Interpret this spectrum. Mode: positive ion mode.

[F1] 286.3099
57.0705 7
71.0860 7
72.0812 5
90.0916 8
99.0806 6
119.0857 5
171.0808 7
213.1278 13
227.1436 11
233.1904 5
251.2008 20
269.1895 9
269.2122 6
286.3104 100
Fragments with one fitting formula: 90.0916 C4H12NO+, 72.0812 C4H10N+, 71.0860 C5H11+, 57.0705 C4H9+. Elutes at 5.1 min.

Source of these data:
Organism or sample type: Homo sapiens
MS platform: Q Exactive
Preparation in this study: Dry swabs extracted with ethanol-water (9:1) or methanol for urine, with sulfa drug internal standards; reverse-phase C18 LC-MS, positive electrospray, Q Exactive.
Material: arm skin
Clinical group: healthy
Method: C18 positive ESI, Q Exactive
Extract: ethanol-water (9:1)
Data set: Amerindians UrbanizationGradient
Tags: feces, urine, skin, urban
MassIVE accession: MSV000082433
